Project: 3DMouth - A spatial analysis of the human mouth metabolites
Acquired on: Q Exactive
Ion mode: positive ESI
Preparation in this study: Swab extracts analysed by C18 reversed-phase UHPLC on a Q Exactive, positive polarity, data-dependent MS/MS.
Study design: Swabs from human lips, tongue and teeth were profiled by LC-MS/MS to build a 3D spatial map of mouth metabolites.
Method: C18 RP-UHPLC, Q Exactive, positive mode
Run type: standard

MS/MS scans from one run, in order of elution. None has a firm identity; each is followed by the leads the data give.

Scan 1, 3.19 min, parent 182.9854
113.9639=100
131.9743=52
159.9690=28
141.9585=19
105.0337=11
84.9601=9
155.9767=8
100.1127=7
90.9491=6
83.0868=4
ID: Likely inorganic or metal-containing ion.

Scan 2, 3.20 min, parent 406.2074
389.1808=100 [C18H29O9+ (NH3 lost)]
155.0703=95 [C8H11O3+]
173.0808=45 [C8H13O4+]
390.1913=25
111.0448=12 [C6H7O2+]
217.1088=11 [C10H17O5+ (C8H15NO4 lost)]
362.1279=10
118.0877=8
156.0129=7
156.0760=6
351.2429=6
379.2685=5
ID: Tentatively 1,4,7,14,17-pentaoxacyclotricosane-8,13,18,23-tetrone, O=C1CCCCC(=O)OCCOC(=O)CCCCC(=O)OCCOCCO1 or a related isomer (C18H28O9, [M+NH4]+). Likely class: Carboxylic acids and derivatives.
Possible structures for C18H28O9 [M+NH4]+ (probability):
- 38% 1,4,7,14,17-pentaoxacyclotricosane-8,13,18,23-tetrone, O=C1CCCCC(=O)OCCOC(=O)CCCCC(=O)OCCOCCO1
- 62% not listed

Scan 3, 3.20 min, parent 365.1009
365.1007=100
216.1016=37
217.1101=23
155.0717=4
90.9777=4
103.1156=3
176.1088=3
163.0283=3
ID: Tentative composition C19H18NaO6+. A better scan would help confirm this.
